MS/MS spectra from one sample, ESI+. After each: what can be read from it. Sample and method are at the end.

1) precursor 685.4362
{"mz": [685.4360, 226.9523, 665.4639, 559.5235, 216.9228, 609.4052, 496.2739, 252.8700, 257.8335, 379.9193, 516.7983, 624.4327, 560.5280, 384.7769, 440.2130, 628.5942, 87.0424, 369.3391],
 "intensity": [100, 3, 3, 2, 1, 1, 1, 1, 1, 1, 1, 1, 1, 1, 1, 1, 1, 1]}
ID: Ion formula C42H63NaO4P+; adduct and structure open. This ion alone may not settle the call. It comes off at 859 s.

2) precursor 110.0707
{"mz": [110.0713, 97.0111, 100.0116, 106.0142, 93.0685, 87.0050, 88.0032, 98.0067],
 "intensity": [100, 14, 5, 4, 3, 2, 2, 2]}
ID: Likely formula C5H7N3 ([M+H]+, ion C5H8N3+). It comes off at 874 s.

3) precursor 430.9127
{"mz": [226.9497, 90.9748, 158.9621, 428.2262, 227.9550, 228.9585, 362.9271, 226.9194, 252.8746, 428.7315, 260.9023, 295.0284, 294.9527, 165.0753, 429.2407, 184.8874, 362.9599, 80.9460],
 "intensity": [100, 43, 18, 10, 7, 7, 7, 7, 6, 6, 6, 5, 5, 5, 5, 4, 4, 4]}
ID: Reads as inorganic or metal-containing ion. A better scan would help confirm this. (p = 0.73). It comes off at 855 s.

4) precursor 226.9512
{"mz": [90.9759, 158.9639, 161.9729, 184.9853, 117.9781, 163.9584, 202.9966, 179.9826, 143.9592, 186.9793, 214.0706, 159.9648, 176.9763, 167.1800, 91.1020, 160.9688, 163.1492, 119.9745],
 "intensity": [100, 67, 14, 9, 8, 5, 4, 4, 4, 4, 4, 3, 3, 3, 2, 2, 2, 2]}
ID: Reads as inorganic or metal-containing ion. (p = 0.80). It comes off at 858 s.

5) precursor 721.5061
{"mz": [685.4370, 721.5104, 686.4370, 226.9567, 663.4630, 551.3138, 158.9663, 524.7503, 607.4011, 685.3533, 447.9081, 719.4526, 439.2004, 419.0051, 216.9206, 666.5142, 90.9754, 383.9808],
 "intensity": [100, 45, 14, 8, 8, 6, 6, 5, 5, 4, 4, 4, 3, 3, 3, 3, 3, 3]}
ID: Tentative composition C44H70N2O4P+. This ion alone may not settle the call. Some main peaks are unassigned, so the spectrum may be mixed. It comes off at 861 s.

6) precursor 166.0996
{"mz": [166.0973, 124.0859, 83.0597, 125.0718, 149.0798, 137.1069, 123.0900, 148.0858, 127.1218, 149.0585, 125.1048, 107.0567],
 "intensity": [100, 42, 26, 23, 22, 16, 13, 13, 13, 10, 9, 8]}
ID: Fragments with one fitting formula: 125.0718 C6H9N2O+. It comes off at 870 s.

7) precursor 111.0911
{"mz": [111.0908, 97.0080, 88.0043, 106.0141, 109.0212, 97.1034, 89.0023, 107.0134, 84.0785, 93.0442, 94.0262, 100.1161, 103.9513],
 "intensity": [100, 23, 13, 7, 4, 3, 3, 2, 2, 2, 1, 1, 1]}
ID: Tentative composition C6H11N2+. A better scan would help confirm this. It comes off at 877 s.

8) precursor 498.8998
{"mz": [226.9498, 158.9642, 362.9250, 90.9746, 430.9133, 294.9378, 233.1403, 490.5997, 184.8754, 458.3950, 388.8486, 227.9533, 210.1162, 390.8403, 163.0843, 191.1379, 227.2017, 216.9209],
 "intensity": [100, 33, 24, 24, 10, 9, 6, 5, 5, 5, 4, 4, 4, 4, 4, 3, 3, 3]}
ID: Reads as inorganic or metal-containing ion. (p = 0.80). It comes off at 874 s.

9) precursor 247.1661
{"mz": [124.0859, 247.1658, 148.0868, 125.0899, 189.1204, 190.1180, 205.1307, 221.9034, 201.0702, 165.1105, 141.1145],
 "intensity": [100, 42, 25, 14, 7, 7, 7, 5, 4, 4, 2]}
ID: Tentative composition C12H19N6+. (p = 0.74). It comes off at 877 s.
Assigned peaks: 247.1658 precursor | 148.0868 C8H10N3+ (C4H9N3 lost) | 124.0859 C6H10N3+

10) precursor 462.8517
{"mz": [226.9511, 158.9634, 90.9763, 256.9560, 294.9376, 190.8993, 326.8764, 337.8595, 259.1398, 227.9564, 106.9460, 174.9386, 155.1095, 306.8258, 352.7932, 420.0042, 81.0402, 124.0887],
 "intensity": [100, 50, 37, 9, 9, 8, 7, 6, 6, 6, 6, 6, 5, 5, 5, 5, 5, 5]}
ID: Reads as inorganic or metal-containing ion. (p = 0.80). It comes off at 863 s.

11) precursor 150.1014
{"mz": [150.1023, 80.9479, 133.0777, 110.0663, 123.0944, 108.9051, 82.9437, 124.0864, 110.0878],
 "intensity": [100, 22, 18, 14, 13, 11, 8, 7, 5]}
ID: Tentative composition C8H12N3+. A better scan would help confirm this. It comes off at 873 s.

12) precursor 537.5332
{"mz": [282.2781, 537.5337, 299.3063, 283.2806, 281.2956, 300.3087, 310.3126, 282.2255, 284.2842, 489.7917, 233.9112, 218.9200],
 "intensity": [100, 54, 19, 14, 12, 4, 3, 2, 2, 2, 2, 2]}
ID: Tentatively N-[2-(hexadecanoylamino)ethyl]hexadecanamide, CCCCCCCCCCCCCCCC(=O)NCCNC(=O)CCCCCCCCCCCCCCC or a related isomer (C34H68N2O2, [M+H]+). (p = 0.65). It comes off at 855 s.
Candidates for C34H68N2O2 [M+H]+, with the chance of each: 0.65 N-[2-(hexadecanoylamino)ethyl]hexadecanamide, CCCCCCCCCCCCCCCC(=O)NCCNC(=O)CCCCCCCCCCCCCCC | 0.35 something else
Assigned peaks: 537.5337 precursor | 299.3063 C18H39N2O+ | 282.2781 C18H36NO+ | 281.2956 C18H37N2+

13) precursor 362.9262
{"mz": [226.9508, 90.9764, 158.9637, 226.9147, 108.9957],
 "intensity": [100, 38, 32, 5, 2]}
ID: Reads as inorganic or metal-containing ion. (p = 0.80). It comes off at 877 s.

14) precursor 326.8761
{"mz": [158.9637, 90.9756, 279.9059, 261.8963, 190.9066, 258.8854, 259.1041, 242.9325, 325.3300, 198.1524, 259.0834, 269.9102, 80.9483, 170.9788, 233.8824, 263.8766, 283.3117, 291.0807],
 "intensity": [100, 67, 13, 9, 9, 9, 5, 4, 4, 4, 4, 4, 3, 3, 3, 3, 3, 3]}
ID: Reads as inorganic or metal-containing ion. (p = 0.80). It comes off at 864 s.

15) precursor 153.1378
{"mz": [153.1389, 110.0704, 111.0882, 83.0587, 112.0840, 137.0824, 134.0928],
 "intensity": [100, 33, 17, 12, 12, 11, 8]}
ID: Ion formula C9H17N2+; adduct and structure open. A better scan would help confirm this. It comes off at 861 s.

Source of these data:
Source: Citrus sinensis
Instrument: maXis 4G
Preparation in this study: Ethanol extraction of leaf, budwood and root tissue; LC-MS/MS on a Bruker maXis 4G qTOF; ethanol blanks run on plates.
This injection: strain: Hamlin scion; extract: ethanol; material: Leaf
Data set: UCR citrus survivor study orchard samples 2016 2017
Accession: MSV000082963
